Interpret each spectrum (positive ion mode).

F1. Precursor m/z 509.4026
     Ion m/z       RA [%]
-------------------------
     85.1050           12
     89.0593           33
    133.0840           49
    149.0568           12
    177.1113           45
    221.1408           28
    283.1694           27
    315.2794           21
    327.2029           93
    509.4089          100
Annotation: C27H57O8+; most likely C27H56O8 as [M+H]+. No structure assigned. This scan alone may not settle the call. Estimated probability 0.84. RT = 6.9 min.
Possible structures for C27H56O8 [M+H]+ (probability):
  CCCCCCCCCCCCCOCCOCCOCCOCCOCCOCCOCCO (0.22)
  CC(C)CCCCCCCCCCOCCOCCOCCOCCOCCOCCOCCO (0.09)
  not listed (0.69)

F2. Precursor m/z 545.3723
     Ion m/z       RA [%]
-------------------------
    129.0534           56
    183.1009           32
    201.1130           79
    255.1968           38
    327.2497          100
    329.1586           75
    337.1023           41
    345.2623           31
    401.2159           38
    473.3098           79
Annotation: Tentative composition C29H53O9+. Estimated probability 0.51. RT = 6.9 min

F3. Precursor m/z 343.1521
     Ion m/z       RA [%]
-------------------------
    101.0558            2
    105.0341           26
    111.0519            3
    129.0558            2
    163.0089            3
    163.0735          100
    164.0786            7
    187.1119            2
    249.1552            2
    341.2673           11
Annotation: Ion formula C20H23O5+; adduct and structure open. This scan alone may not settle the call. Much of the strong signal is not assigned to this ion. RT = 6.9 min

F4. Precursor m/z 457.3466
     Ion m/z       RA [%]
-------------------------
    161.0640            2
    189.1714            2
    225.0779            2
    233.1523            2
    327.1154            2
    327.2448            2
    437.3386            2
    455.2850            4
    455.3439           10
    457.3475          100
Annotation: Losses from the precursor: HF to 437.3386. No formula scored well. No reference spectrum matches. RT = 6.9 min

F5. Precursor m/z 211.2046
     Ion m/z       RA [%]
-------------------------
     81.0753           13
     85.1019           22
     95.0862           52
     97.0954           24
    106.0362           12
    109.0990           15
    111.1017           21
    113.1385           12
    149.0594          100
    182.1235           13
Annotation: Ion formula C14H27O+; adduct and structure open. This scan alone may not settle the call. Much of the strong signal is not assigned to this ion. RT = 7.0 min

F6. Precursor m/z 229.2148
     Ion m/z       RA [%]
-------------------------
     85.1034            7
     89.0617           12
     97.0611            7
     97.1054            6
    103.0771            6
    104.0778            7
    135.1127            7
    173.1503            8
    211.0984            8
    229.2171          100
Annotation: Ion formula C14H29O2+; adduct and structure open. This scan alone may not settle the call. RT = 7.0 min

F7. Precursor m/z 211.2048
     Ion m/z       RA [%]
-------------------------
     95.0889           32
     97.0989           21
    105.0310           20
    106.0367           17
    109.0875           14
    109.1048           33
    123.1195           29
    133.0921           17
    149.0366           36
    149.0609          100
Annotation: Ion formula C14H27O+; adduct and structure open. This scan alone may not settle the call. Much of the strong signal is not assigned to this ion. RT = 7.0 min

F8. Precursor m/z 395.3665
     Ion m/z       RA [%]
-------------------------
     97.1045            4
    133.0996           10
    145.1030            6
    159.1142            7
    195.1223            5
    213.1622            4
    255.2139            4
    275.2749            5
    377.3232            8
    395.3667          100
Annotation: Tentative composition C29H47+. RT = 7.0 min

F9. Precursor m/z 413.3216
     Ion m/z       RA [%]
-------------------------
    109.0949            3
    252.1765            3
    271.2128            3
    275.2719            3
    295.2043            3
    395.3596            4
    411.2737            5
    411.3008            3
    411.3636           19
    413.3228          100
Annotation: Tentative composition C24H45O5+. This scan alone may not settle the call. RT = 7.1 min

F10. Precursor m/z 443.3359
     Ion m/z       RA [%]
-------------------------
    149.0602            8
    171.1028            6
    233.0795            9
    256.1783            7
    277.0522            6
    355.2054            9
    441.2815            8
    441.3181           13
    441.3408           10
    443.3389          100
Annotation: No formula scored well. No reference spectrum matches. RT = 7.1 min

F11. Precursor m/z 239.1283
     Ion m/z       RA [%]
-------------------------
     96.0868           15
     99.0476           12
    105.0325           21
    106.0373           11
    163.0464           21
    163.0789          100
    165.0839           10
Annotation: Ion formula C13H19O4+; adduct and structure open. This scan alone may not settle the call. Much of the strong signal is not assigned to this ion. RT = 7.2 min

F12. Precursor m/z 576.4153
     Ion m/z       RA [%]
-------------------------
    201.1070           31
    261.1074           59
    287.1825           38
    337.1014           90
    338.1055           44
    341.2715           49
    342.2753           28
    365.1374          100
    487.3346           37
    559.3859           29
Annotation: Tentative composition C30H58NO9+. This scan alone may not settle the call. Much of the strong signal is not assigned to this ion. RT = 7.2 min

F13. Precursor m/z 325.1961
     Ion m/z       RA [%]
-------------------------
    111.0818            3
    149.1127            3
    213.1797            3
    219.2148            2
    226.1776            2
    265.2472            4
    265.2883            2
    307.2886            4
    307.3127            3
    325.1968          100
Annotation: Ion formula C16H30NaO5+; adduct and structure open. This ion alone may not settle the call. RT = 7.3 min

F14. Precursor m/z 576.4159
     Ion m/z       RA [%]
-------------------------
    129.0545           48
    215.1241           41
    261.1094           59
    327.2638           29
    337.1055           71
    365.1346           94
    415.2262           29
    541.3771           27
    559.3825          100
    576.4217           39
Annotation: Losses from the precursor: H2O + NH3 to 541.3771. Tentative composition C30H58NO9+. This scan alone may not settle the call. RT = 7.3 min

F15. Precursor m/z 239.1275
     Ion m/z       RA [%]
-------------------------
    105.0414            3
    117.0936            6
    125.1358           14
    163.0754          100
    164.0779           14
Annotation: C13H19O4+; most likely C13H18O4 as [M+H]+. No structure assigned. Class: Benzene and substituted derivatives. This scan alone may not settle the call. Estimated probability 0.93. RT = 7.3 min.
Possible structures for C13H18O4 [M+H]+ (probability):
  1-(2-hydroxypropoxy)propan-2-yl benzoate, CC(O)COCC(C)OC(=O)c1ccccc1 (0.30)
  3-(3-hydroxypropoxy)propyl benzoate, O=C(OCCCOCCCO)c1ccccc1 (0.11)
  2-(2-hydroxypropoxy)propyl benzoate, CC(O)COC(C)COC(=O)c1ccccc1 (0.05)
  1-(1-hydroxypropan-2-yloxy)propan-2-yl benzoate, CC(CO)OCC(C)OC(=O)c1ccccc1 (0.05)
  2-(1-hydroxypropan-2-yloxy)propyl benzoate, CC(CO)OC(C)COC(=O)c1ccccc1 (0.03)
  not listed (0.46)

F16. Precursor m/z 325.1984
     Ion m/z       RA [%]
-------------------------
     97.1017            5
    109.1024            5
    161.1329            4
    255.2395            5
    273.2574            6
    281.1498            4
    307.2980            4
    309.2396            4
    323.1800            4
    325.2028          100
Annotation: By mass alone: 109.1024 C8H13+, 97.1017 C7H13+. No formula scored well. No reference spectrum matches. RT = 7.3 min

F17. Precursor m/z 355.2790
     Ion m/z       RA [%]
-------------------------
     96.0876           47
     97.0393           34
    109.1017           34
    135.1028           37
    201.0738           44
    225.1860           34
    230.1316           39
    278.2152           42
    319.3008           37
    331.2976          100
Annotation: Tentative composition C21H39O4+. This scan alone may not settle the call. RT = 7.4 min

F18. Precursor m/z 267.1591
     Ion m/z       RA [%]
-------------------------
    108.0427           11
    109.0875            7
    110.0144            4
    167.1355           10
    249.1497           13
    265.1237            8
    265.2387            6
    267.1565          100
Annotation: Losses from the precursor: H2O to 249.1497. Tentative composition C15H23O4+. This scan alone may not settle the call. RT = 7.4 min

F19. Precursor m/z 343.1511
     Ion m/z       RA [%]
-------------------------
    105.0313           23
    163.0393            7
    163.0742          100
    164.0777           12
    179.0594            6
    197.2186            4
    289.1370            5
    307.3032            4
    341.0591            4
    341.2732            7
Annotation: Tentatively Di(propylene glycol) dibenzoate, CC(COCC(C)OC(=O)c1ccccc1)OC(=O)c1ccccc1 (C20H22O5, [M+H]+). This scan alone may not settle the call. Estimated probability 0.52. RT = 7.4 min.
Possible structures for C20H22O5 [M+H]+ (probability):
  Di(propylene glycol) dibenzoate, CC(COCC(C)OC(=O)c1ccccc1)OC(=O)c1ccccc1 (0.52)
  2-(2-benzoyloxypropoxy)propyl benzoate, CC(COC(=O)c1ccccc1)OCC(C)OC(=O)c1ccccc1 (0.05)
  3-(2-benzoyloxypropoxy)propyl benzoate, CC(COCCCOC(=O)c1ccccc1)OC(=O)c1ccccc1 (0.03)
  not listed (0.40)

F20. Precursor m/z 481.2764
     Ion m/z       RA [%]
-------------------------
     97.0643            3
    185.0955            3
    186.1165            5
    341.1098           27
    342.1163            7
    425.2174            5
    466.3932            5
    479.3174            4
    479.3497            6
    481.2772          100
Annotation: Losses from the precursor: C4H8 to 425.2174. Ion formula C24H42NaO8+; adduct and structure open. This ion alone may not settle the call. RT = 7.4 min

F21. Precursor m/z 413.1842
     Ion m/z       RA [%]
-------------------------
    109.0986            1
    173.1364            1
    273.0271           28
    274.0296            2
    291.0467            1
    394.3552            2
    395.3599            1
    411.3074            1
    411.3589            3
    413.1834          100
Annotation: Tentatively Isodecyl diphenyl phosphate, CC(C)CCCCCCCOP(=O)(Oc1ccccc1)Oc1ccccc1 (C22H31O4P, [M+Na]+). This scan alone may not settle the call. Estimated probability 0.70. RT = 7.4 min.
Possible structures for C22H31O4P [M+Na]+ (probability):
  Isodecyl diphenyl phosphate, CC(C)CCCCCCCOP(=O)(Oc1ccccc1)Oc1ccccc1 (0.70)
  not listed (0.30)

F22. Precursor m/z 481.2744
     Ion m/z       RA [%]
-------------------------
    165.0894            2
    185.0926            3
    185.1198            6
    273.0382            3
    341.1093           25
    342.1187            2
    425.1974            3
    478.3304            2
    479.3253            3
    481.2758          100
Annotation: Ion formula C24H42NaO8+; adduct and structure open. This ion alone may not settle the call. RT = 7.4 min

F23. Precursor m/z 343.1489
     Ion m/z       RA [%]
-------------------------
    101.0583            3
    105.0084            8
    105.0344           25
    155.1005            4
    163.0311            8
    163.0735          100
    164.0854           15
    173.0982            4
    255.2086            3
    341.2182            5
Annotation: Tentative composition C20H23O5+. This scan alone may not settle the call. Much of the strong signal is not assigned to this ion. RT = 7.5 min

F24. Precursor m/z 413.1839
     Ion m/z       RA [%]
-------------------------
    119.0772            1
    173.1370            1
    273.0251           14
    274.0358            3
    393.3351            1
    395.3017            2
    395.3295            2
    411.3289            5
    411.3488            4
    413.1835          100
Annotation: Tentative composition C22H31NaO4P+. RT = 7.5 min

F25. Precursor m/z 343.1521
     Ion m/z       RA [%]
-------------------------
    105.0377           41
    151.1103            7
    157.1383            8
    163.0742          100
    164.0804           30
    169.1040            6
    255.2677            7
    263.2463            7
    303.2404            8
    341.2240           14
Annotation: Tentatively Di(propylene glycol) dibenzoate, CC(COCC(C)OC(=O)c1ccccc1)OC(=O)c1ccccc1 (C20H22O5, [M+H]+). This scan alone may not settle the call. Estimated probability 0.52. RT = 7.5 min.
Possible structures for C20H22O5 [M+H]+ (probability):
  Di(propylene glycol) dibenzoate, CC(COCC(C)OC(=O)c1ccccc1)OC(=O)c1ccccc1 (0.52)
  2-(2-benzoyloxypropoxy)propyl benzoate, CC(COC(=O)c1ccccc1)OCC(C)OC(=O)c1ccccc1 (0.05)
  3-(3-benzoyloxypropoxy)propyl benzoate, O=C(OCCCOCCCOC(=O)c1ccccc1)c1ccccc1 (0.04)
  not listed (0.39)

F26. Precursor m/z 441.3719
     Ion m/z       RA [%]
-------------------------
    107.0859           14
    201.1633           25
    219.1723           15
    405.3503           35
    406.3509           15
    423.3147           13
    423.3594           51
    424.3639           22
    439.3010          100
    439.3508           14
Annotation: Losses from the precursor: H2O to 423.3594, 2 H2O to 405.3503. By mass alone: 107.0859 C8H11+. No formula scored well. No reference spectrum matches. RT = 7.5 min

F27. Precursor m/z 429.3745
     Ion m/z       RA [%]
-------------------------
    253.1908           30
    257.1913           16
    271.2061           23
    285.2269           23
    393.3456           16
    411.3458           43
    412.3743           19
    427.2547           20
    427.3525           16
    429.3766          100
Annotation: Tentative composition C29H49O2+. This scan alone may not settle the call. Much of the strong signal is not assigned to this ion. RT = 7.5 min

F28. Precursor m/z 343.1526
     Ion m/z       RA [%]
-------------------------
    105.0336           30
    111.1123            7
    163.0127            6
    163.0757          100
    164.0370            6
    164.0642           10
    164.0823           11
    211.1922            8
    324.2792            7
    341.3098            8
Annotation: Tentatively Di(propylene glycol) dibenzoate, CC(COCC(C)OC(=O)c1ccccc1)OC(=O)c1ccccc1 (C20H22O5, [M+H]+). This scan alone may not settle the call. Estimated probability 0.59. RT = 7.5 min.
Possible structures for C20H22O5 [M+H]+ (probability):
  Di(propylene glycol) dibenzoate, CC(COCC(C)OC(=O)c1ccccc1)OC(=O)c1ccccc1 (0.59)
  2-(2-benzoyloxypropoxy)propyl benzoate, CC(COC(=O)c1ccccc1)OCC(C)OC(=O)c1ccccc1 (0.06)
  3-(3-benzoyloxypropoxy)propyl benzoate, O=C(OCCCOCCCOC(=O)c1ccccc1)c1ccccc1 (0.05)
  not listed (0.30)

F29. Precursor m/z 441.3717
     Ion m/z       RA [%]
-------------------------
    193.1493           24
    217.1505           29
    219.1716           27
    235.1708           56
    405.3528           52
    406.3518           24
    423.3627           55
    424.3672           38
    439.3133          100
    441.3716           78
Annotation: Losses from the precursor: H2O to 423.3627, 2 H2O to 405.3528. Tentative composition C30H49O2+. RT = 7.6 min

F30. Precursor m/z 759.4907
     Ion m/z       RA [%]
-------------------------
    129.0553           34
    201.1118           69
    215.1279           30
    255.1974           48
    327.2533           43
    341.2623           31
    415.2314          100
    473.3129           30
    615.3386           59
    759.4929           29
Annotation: Candidate ion formulas, none certain: C46H67N2O7+ (100% of fragment height). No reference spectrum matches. RT = 7.6 min

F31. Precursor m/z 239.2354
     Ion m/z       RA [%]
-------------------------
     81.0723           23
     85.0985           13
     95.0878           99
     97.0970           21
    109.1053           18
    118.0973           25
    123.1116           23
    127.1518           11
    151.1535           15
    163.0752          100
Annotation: Ion formula C16H31O+; adduct and structure open. This scan alone may not settle the call. Much of the strong signal is not assigned to this ion. RT = 7.6 min

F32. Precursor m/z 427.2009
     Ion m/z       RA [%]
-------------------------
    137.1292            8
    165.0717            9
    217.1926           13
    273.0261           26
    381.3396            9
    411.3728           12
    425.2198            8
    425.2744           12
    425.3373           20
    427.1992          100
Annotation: Tentative composition C23H33NaO4P+. This ion alone may not settle the call. RT = 7.6 min

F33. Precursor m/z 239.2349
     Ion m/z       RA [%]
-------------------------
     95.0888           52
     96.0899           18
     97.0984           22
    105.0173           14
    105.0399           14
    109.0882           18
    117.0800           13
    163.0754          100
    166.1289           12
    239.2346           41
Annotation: Tentative composition C16H31O+. This scan alone may not settle the call. Much of the strong signal is not assigned to this ion. RT = 7.6 min

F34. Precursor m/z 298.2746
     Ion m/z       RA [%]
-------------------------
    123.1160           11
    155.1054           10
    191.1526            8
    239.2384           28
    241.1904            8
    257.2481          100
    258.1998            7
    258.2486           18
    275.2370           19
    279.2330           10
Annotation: Tentative composition C18H36NO2+. Estimated probability 0.85. RT = 7.7 min

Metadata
Sample origin: Homo sapiens
Instrument: maXis
Preparation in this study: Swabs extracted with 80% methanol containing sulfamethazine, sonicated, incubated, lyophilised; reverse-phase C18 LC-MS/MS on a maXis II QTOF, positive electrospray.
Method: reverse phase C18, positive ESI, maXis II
Extract: 80% methanol
Material: skin swab
Clinical group: deceased
Treatment: decomposition of donor body outdoors
Data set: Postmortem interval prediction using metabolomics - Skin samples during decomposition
